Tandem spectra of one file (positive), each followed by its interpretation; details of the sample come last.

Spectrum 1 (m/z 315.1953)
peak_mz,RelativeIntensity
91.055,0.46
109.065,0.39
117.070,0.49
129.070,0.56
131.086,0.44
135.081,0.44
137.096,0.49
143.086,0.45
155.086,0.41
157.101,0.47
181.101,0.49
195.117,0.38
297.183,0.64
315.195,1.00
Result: The ion is C20H27O3+. It comes off at 9.0 min.
Annotated peaks: m/z 91.055 C7H7+; m/z 109.065 C7H9O+; m/z 117.070 C9H9+ (loss of C11H18O3); m/z 129.070 C10H9+ (loss of C10H18O3); m/z 131.086 C10H11+ (loss of C10H16O3); m/z 135.081 C9H11O+ (loss of C11H16O2); m/z 137.096 C9H13O+ (loss of C11H14O2); m/z 143.086 C11H11+ (loss of C9H16O3); m/z 155.086 C12H11+ (loss of C8H16O3); m/z 157.101 C12H13+ (loss of C8H14O3); m/z 181.101 C14H13+ (loss of C6H14O3); m/z 195.117 C15H15+ (loss of C5H12O3); m/z 315.195 precursor

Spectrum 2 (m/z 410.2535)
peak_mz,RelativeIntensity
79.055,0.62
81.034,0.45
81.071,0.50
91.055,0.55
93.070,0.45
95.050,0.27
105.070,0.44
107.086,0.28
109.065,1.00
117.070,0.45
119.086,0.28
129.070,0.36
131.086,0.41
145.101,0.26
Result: Likely formula C22H32O6 ([M+NH4]+, ion C22H36NO6+). It comes off at 9.0 min.
Annotated peaks: m/z 79.055 C6H7+; m/z 81.034 C5H5O+; m/z 81.071 C6H9+; m/z 91.055 C7H7+; m/z 93.070 C7H9+; m/z 95.050 C6H7O+; m/z 105.070 C8H9+; m/z 107.086 C8H11+; m/z 109.065 C7H9O+; m/z 117.070 C9H9+; m/z 119.086 C9H11+; m/z 129.070 C10H9+; m/z 131.086 C10H11+; m/z 145.101 C11H13+

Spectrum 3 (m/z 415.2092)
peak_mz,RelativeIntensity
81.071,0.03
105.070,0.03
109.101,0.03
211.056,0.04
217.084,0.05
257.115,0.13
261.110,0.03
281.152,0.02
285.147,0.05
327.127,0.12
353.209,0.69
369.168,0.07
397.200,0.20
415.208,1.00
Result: Likely formula C22H32O6 ([M+Na]+, ion C22H32NaO6+). It comes off at 8.9 min.
Annotated peaks: m/z 81.071 C6H9+; m/z 109.101 C8H13+; m/z 217.084 C11H14NaO3+ (loss of C11H18O3); m/z 257.115 C14H18NaO3+ (loss of C8H14O3); m/z 261.110 C13H18NaO4+ (loss of C9H14O2); m/z 285.147 C16H22NaO3+ (loss of C6H10O3); m/z 353.209 C21H30NaO3+ (loss of CH2O3); m/z 369.168 C20H26NaO5+ (loss of C2H6O); m/z 397.200 C22H30NaO5+ (loss of H2O); m/z 415.208 precursor

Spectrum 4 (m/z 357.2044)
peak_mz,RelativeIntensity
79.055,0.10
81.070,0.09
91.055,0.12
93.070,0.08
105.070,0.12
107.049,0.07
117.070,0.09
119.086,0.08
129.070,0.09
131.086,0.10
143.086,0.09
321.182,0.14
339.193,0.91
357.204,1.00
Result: Fragments with one fitting formula: 143.086 C11H11+, 131.086 C10H11+, 129.070 C10H9+, 119.086 C9H11+, 117.070 C9H9+, 107.049 C7H7O+, 105.070 C8H9+, 93.070 C7H9+, 91.055 C7H7+. Candidate ion formulas, none certain: C20H30NaO4+ (90% of fragment height); C15H34O7P+ (90% of fragment height). It comes off at 9.0 min.

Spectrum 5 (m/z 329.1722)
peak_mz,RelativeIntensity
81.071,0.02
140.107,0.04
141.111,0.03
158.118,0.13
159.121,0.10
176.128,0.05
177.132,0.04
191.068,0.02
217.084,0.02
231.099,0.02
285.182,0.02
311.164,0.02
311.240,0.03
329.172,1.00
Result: Precursor loses CO2 to 285.182. Fragments with one fitting formula: 158.118 C8H16NO2+, 140.107 C8H14NO+. It comes off at 9.0 min.

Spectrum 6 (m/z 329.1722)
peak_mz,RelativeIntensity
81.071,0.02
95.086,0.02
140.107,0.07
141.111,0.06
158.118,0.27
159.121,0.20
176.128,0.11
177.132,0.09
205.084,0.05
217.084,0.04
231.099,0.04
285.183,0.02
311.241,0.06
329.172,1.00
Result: Fragments with one fitting formula: 158.118 C8H16NO2+, 140.107 C8H14NO+, 95.086 C7H11+. It comes off at 8.9 min.

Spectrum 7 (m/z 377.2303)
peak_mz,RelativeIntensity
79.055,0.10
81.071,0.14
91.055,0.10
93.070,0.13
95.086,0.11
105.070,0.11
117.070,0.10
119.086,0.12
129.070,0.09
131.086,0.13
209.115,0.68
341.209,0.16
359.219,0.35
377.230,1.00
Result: Precursor loses H2O to 359.219, 2 H2O to 341.209. Fragments with one fitting formula: 131.086 C10H11+, 129.070 C10H9+, 119.086 C9H11+, 117.070 C9H9+, 105.070 C8H9+, 95.086 C7H11+, 93.070 C7H9+, 91.055 C7H7+. Candidate ion formulas, none certain: C20H34NaO5+ (86% of fragment height). It comes off at 9.1 min.

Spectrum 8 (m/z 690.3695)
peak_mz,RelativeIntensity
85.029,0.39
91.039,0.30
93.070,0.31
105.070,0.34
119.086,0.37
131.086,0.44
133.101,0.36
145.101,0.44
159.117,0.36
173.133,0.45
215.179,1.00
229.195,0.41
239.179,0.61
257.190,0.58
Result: Tentative composition C33H56NO14+. It comes off at 9.2 min.
Annotated peaks: m/z 85.029 C4H5O2+; m/z 91.039 C3H7O3+; m/z 93.070 C7H9+; m/z 105.070 C8H9+; m/z 119.086 C9H11+; m/z 131.086 C10H11+; m/z 133.101 C10H13+; m/z 145.101 C11H13+; m/z 159.117 C12H15+; m/z 173.133 C13H17+; m/z 215.179 C16H23+; m/z 229.195 C17H25+; m/z 239.179 C18H23+; m/z 257.190 C18H25O+

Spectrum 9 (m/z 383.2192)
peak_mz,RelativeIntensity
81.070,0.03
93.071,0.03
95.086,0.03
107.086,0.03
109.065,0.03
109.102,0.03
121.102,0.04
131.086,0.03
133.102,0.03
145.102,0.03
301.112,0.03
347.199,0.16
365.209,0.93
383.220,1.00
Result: Tentatively Iloprost, CC#CCC(C)C(O)C=CC1C(O)CC2CC(=CCCCC(=O)O)CC21 (C22H32O4, [M+Na]+). It comes off at 9.1 min.
Annotated peaks: m/z 365.209 C22H30NaO3+ (loss of H2O); m/z 383.220 precursor
Candidates for C22H32O4 [M+Na]+, with the chance of each: 0.64 Iloprost, CC#CCC(C)C(O)C=CC1C(O)CC2CC(=CCCCC(=O)O)CC21; 0.11 O=C(O)CCCC=C1CC2CC(O)C(C#CC(O)C3CCCCC3)C2C1; 0.04 CC#CCC(C)CC=C(O)C1C(O)CC2C=C(CCCCC(=O)O)CC21; 0.04 O=C(O)CCCC=C1CC2C1CCC(O)C2C#CCC1(O)CCCCC1; 0.17 something else

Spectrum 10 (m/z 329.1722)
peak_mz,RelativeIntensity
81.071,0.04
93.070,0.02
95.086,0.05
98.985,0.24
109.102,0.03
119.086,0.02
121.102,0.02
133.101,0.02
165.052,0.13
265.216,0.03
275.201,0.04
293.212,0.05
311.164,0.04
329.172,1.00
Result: Fragments with one fitting formula: 133.101 C10H13+, 121.102 C9H13+, 119.086 C9H11+, 109.102 C8H13+, 95.086 C7H11+, 93.070 C7H9+. Candidate ion formulas, none certain: C18H26NaO4+ (62% of fragment height). It comes off at 9.2 min.

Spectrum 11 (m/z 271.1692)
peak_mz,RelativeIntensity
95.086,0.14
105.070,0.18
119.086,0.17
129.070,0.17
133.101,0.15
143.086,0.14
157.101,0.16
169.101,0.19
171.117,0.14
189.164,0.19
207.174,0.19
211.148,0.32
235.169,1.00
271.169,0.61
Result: The ion is C18H23O2+. It comes off at 8.9 min.
Annotated peaks: m/z 95.086 C7H11+ (loss of C11H12O2); m/z 105.070 C8H9+ (loss of C10H14O2); m/z 119.086 C9H11+ (loss of C9H12O2); m/z 129.070 C10H9+ (loss of C8H14O2); m/z 133.101 C10H13+ (loss of C8H10O2); m/z 143.086 C11H11+ (loss of C7H12O2); m/z 157.101 C12H13+ (loss of C6H10O2); m/z 169.101 C13H13+ (loss of C5H10O2); m/z 171.117 C13H15+ (loss of C5H8O2); m/z 189.164 C14H21+ (loss of C4H2O2); m/z 211.148 C16H19+ (loss of C2H4O2); m/z 271.169 precursor

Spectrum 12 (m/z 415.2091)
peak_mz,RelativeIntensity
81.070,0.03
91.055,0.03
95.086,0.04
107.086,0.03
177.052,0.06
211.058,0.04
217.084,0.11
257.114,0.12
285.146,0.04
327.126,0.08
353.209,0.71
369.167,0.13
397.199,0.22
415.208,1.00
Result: Likely formula C22H32O6 ([M+Na]+, ion C22H32NaO6+). It comes off at 9.1 min.
Annotated peaks: m/z 81.070 C6H9+; m/z 91.055 C7H7+; m/z 95.086 C7H11+; m/z 107.086 C8H11+; m/z 177.052 C8H10NaO3+; m/z 211.058 C8H12NaO5+; m/z 217.084 C11H14NaO3+ (loss of C11H18O3); m/z 257.114 C14H18NaO3+ (loss of C8H14O3); m/z 285.146 C16H22NaO3+ (loss of C6H10O3); m/z 353.209 C21H30NaO3+ (loss of CH2O3); m/z 369.167 C20H26NaO5+ (loss of C2H6O); m/z 397.199 C22H30NaO5+ (loss of H2O); m/z 415.208 precursor

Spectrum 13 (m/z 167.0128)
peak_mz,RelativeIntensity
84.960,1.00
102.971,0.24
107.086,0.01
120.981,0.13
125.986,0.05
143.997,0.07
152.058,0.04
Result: Likely inorganic or metal-containing ion. It comes off at 9.2 min.

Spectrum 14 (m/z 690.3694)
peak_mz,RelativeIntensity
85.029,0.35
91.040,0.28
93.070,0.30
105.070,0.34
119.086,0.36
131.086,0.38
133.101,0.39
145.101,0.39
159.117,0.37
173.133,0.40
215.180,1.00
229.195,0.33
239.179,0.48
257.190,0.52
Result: Tentative composition C33H56NO14+. It comes off at 9.1 min.
Annotated peaks: m/z 85.029 C4H5O2+; m/z 91.040 C3H7O3+; m/z 93.070 C7H9+; m/z 105.070 C8H9+; m/z 119.086 C9H11+; m/z 131.086 C10H11+; m/z 133.101 C10H13+; m/z 145.101 C11H13+; m/z 159.117 C12H15+; m/z 173.133 C13H17+; m/z 215.180 C16H23+; m/z 229.195 C17H25+; m/z 239.179 C18H23+; m/z 257.190 C18H25O+

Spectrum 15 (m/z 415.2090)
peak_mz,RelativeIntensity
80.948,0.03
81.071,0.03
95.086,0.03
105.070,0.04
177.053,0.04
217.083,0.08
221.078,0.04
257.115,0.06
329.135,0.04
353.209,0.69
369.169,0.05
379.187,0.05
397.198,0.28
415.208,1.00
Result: Likely formula C22H32O6 ([M+Na]+, ion C22H32NaO6+). It comes off at 9.1 min.
Annotated peaks: m/z 81.071 C6H9+; m/z 95.086 C7H11+; m/z 105.070 C8H9+; m/z 177.053 C8H10NaO3+; m/z 217.083 C11H14NaO3+ (loss of C11H18O3); m/z 221.078 C10H14NaO4+ (loss of C12H18O2); m/z 257.115 C14H18NaO3+ (loss of C8H14O3); m/z 329.135 C17H22NaO5+ (loss of C5H10O); m/z 353.209 C21H30NaO3+ (loss of CH2O3); m/z 369.169 C20H26NaO5+ (loss of C2H6O); m/z 397.198 C22H30NaO5+ (loss of H2O); m/z 415.208 precursor

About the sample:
Source given for the study: Lingulodinium
Mass spectrometer: Q Exactive
Setting: coastal pier, red tide bloom
Method: positive mode
Material: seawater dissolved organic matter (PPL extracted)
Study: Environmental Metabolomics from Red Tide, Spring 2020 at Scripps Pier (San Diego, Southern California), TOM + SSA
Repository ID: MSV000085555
